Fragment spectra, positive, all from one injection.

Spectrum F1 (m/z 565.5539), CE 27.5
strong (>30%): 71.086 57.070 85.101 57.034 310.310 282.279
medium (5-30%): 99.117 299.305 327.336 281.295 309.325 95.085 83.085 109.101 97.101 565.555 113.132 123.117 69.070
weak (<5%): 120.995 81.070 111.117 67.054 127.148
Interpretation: Tentative composition C37H73O3+. tR 22.8 min.
Fragment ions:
57.034: C3H5O+
57.070: C4H9+
69.070: C5H9+
71.086: C5H11+
81.070: C6H9+
83.085: C6H11+
85.101: C6H13+
95.085: C7H11+
97.101: C7H13+
99.117: C7H15+
109.101: C8H13+
111.117: C8H15+
113.132: C8H17+
123.117: C9H15+
565.555: precursor

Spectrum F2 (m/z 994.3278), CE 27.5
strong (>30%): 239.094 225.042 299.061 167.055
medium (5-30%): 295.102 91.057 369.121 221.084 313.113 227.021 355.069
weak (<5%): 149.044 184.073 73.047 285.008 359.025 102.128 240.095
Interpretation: Likely siloxane background ion. Estimated probability 0.95. tR 22.8 min.

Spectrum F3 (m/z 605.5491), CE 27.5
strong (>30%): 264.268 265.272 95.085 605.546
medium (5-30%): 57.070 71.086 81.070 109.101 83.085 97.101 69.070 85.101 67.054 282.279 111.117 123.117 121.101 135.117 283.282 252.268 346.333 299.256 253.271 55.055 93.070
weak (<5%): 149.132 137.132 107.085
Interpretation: Tentative composition C37H74NaO4+. This ion alone may not settle the call. Estimated probability 0.74. tR 22.8 min.
Fragment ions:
55.055: C4H7+
57.070: C4H9+
67.054: C5H7+
69.070: C5H9+
71.086: C5H11+
81.070: C6H9+
83.085: C6H11+
85.101: C6H13+
93.070: C7H9+
95.085: C7H11+
97.101: C7H13+
109.101: C8H13+
111.117: C8H15+
121.101: C9H13+
123.117: C9H15+
135.117: C10H15+
137.132: C10H17+
149.132: C11H17+
605.546: precursor

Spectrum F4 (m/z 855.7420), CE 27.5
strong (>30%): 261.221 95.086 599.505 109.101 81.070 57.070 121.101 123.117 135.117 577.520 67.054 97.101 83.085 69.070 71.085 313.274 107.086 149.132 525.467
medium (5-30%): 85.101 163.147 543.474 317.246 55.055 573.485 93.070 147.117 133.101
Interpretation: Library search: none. No confident formula. Fragments with one fitting formula: 163.147 C12H19+, 149.132 C11H17+, 147.117 C11H15+, 135.117 C10H15+, 133.101 C10H13+, 123.117 C9H15+, 121.101 C9H13+, 109.101 C8H13+, 107.086 C8H11+, 97.101 C7H13+, 95.086 C7H11+, 93.070 C7H9+, 85.101 C6H13+, 83.085 C6H11+, 81.070 C6H9+, 71.085 C5H11+, 69.070 C5H9+, 67.054 C5H7+, 57.070 C4H9+, 55.055 C4H7+. tR 22.8 min.

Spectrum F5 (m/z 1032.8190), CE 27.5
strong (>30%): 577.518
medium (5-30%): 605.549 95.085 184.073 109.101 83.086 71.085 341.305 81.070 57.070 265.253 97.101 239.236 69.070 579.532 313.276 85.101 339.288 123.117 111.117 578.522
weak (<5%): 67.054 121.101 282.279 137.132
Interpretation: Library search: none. No confident formula. Fragments with one fitting formula: 123.117 C9H15+, 111.117 C8H15+, 109.101 C8H13+, 97.101 C7H13+, 95.085 C7H11+, 85.101 C6H13+, 83.086 C6H11+, 81.070 C6H9+, 71.085 C5H11+, 69.070 C5H9+, 57.070 C4H9+. tR 22.8 min.

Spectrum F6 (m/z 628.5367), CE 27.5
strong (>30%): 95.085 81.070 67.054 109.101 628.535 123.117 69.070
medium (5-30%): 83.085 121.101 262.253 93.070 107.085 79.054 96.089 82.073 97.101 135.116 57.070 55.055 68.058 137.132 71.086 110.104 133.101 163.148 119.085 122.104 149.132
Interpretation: Tentative composition C41H71O4+. tR 22.9 min.

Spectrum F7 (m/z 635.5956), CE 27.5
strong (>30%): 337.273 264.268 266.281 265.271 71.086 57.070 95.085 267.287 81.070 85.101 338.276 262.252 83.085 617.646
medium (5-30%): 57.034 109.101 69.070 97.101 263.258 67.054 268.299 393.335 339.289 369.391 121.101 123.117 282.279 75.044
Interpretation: Tentative composition C41H79O4+. The spectrum may be mixed. tR 22.9 min.
Fragment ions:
57.034: C3H5O+
57.070: C4H9+
67.054: C5H7+
69.070: C5H9+
71.086: C5H11+
75.044: C3H7O2+
81.070: C6H9+
83.085: C6H11+
85.101: C6H13+
95.085: C7H11+
97.101: C7H13+
109.101: C8H13+
121.101: C9H13+
123.117: C9H15+
337.273: C21H37O3+
339.289: C21H39O3+
393.335: C25H45O3+

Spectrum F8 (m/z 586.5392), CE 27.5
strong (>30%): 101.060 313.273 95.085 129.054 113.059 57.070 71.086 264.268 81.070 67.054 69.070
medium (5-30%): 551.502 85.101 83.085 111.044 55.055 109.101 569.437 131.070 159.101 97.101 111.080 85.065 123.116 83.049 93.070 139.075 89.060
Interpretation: Tentative composition C35H72NO5+. Estimated probability 0.88. tR 22.9 min.
Fragment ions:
55.055: C4H7+
57.070: C4H9+
67.054: C5H7+
69.070: C5H9+
71.086: C5H11+
81.070: C6H9+
83.049: C5H7O+
83.085: C6H11+
85.065: C5H9O+
85.101: C6H13+
93.070: C7H9+
95.085: C7H11+
97.101: C7H13+
101.060: C5H9O2+
109.101: C8H13+
111.044: C6H7O2+
111.080: C7H11O+
113.059: C6H9O2+
123.116: C9H15+
129.054: C6H9O3+
131.070: C6H11O3+
139.075: C8H11O2+
159.101: C8H15O3+
264.268: C18H34N+
313.273: C19H37O3+
551.502: C35H67O4+ (H2O + NH3 lost)

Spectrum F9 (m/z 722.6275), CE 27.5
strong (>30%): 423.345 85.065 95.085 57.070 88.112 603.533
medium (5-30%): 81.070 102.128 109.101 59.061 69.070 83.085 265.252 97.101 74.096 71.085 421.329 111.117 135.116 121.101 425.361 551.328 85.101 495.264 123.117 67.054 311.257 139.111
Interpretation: Tentative composition C44H84NO6+. This spectrum alone may not be enough to confirm it. Estimated probability 0.62. tR 22.9 min.
Fragment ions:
57.070: C4H9+
67.054: C5H7+
69.070: C5H9+
71.085: C5H11+
81.070: C6H9+
83.085: C6H11+
85.065: C5H9O+
85.101: C6H13+
95.085: C7H11+
97.101: C7H13+
109.101: C8H13+
111.117: C8H15+
121.101: C9H13+
123.117: C9H15+
135.116: C10H15+
139.111: C9H15O+
265.252: C18H33O+
311.257: C19H35O3+
421.329: C26H45O4+
423.345: C26H47O4+
425.361: C26H49O4+
603.533: C39H71O4+

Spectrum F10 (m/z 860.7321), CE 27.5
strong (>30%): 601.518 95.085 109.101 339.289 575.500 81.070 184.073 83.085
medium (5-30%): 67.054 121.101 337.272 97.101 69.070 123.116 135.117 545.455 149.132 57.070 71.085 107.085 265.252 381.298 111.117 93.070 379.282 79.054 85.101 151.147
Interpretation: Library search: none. No confident formula. Fragments with one fitting formula: 151.147 C11H19+, 149.132 C11H17+, 135.117 C10H15+, 123.116 C9H15+, 121.101 C9H13+, 111.117 C8H15+, 109.101 C8H13+, 107.085 C8H11+, 97.101 C7H13+, 95.085 C7H11+, 93.070 C7H9+, 85.101 C6H13+, 83.085 C6H11+, 81.070 C6H9+, 79.054 C6H7+, 71.085 C5H11+, 69.070 C5H9+, 67.054 C5H7+, 57.070 C4H9+. tR 22.9 min.

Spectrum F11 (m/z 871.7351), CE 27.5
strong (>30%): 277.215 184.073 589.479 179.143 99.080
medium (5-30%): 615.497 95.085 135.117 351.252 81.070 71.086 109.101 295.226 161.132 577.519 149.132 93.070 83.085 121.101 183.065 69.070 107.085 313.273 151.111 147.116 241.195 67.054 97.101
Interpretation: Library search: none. No confident formula. Fragments with one fitting formula: 161.132 C12H17+, 151.111 C10H15O+, 149.132 C11H17+, 147.116 C11H15+, 135.117 C10H15+, 121.101 C9H13+, 109.101 C8H13+, 107.085 C8H11+, 99.080 C6H11O+, 97.101 C7H13+, 95.085 C7H11+, 93.070 C7H9+, 83.085 C6H11+, 81.070 C6H9+, 71.086 C5H11+, 69.070 C5H9+, 67.054 C5H7+. tR 22.9 min.

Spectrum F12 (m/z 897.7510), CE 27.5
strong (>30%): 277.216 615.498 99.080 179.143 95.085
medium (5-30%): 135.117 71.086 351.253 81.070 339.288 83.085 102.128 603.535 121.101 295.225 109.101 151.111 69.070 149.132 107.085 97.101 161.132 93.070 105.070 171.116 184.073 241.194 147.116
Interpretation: Tentative composition C57H101O7+. This ion alone may not settle the call. Estimated probability 0.56. tR 22.9 min.
Fragment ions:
69.070: C5H9+
71.086: C5H11+
81.070: C6H9+
83.085: C6H11+
93.070: C7H9+
95.085: C7H11+
97.101: C7H13+
99.080: C6H11O+
105.070: C8H9+
107.085: C8H11+
109.101: C8H13+
121.101: C9H13+
135.117: C10H15+
147.116: C11H15+
149.132: C11H17+
151.111: C10H15O+
161.132: C12H17+
171.116: C13H15+
179.143: C12H19O+
241.194: C18H25+
277.216: C18H29O2+
295.225: C18H31O3+
339.288: C21H39O3+
351.253: C21H35O4+
603.535: C39H71O4+
615.498: C39H67O5+

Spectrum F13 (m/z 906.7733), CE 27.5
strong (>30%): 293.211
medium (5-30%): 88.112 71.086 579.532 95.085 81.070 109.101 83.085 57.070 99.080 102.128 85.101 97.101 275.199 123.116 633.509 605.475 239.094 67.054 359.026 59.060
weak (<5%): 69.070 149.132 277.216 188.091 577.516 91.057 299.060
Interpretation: Tentative composition C55H104NO8+. Estimated probability 0.52. tR 22.9 min.
Fragment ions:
57.070: C4H9+
67.054: C5H7+
69.070: C5H9+
71.086: C5H11+
81.070: C6H9+
83.085: C6H11+
85.101: C6H13+
95.085: C7H11+
97.101: C7H13+
99.080: C6H11O+
109.101: C8H13+
123.116: C9H15+
149.132: C11H17+
188.091: C8H14NO4+
277.216: C18H29O2+
293.211: C18H29O3+
579.532: C37H71O4+
605.475: C37H65O6+
633.509: C39H69O6+

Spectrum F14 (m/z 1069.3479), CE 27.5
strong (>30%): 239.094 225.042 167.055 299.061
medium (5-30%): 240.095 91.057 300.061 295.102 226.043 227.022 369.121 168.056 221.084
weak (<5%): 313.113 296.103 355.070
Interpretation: Likely siloxane background ion. Estimated probability 0.95. tR 23.0 min.

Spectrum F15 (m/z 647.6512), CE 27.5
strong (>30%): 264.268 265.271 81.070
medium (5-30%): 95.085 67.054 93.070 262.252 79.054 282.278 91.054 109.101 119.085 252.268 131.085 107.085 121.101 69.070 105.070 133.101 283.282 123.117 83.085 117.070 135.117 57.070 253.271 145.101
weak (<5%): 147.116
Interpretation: Tentatively the lipid Cer 43:1;O2 (C43H85NO3, [M+H-H2O]+). What was isolated is the M+1 isotope of that ion. Estimated probability 0.57. The spectrum may be mixed. tR 23.0 min.

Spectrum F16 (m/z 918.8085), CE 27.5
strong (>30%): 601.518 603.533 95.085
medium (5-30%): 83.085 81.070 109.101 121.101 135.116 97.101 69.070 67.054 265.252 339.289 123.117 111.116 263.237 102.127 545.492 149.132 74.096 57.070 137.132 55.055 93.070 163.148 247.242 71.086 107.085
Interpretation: Tentative composition C57H108NO7+. tR 23.0 min.
Fragment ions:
55.055: C4H7+
57.070: C4H9+
67.054: C5H7+
69.070: C5H9+
71.086: C5H11+
81.070: C6H9+
83.085: C6H11+
93.070: C7H9+
95.085: C7H11+
97.101: C7H13+
107.085: C8H11+
109.101: C8H13+
111.116: C8H15+
121.101: C9H13+
123.117: C9H15+
135.116: C10H15+
137.132: C10H17+
149.132: C11H17+
163.148: C12H19+
247.242: C18H31+
263.237: C18H31O+
265.252: C18H33O+
339.289: C21H39O3+
545.492: C36H65O3+
601.518: C39H69O4+
603.533: C39H71O4+

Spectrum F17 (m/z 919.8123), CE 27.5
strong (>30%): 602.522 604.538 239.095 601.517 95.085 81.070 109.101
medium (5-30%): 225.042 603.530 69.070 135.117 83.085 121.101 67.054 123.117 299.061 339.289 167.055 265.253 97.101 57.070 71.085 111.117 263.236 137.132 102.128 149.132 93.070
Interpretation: Tentative composition C57H108NO7+. What was isolated is the M+1 isotope of that ion. Estimated probability 0.79. tR 23.0 min.

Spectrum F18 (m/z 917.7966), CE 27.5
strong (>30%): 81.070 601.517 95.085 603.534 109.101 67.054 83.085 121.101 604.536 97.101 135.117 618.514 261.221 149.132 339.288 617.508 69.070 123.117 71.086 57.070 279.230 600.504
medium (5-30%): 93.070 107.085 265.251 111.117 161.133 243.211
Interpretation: Tentative composition C57H106NO7+. tR 23.0 min.

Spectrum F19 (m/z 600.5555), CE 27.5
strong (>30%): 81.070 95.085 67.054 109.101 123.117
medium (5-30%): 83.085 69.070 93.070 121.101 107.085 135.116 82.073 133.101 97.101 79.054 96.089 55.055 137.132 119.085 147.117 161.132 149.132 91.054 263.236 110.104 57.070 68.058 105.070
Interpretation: Tentative composition C36H74NO5+. Estimated probability 0.69. The spectrum may be mixed. tR 23.0 min.
Fragment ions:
55.055: C4H7+
57.070: C4H9+
67.054: C5H7+
69.070: C5H9+
79.054: C6H7+
81.070: C6H9+
83.085: C6H11+
91.054: C7H7+
93.070: C7H9+
95.085: C7H11+
97.101: C7H13+
105.070: C8H9+
107.085: C8H11+
109.101: C8H13+
119.085: C9H11+
121.101: C9H13+
123.117: C9H15+
133.101: C10H13+
135.116: C10H15+
137.132: C10H17+
147.117: C11H15+
149.132: C11H17+
161.132: C12H17+
263.236: C18H31O+

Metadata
Instrument: Thermo Q Exactive Orbitrap
This injection: run type: pooled QC; method: positive mode; chromatography: Reversed phase; Imtakt Cadenza CD-C18 (150 x 2.1mm, 3um); material: Heart; genotype: CHCHD10 S55L Het; treatment: Control Diet
Title: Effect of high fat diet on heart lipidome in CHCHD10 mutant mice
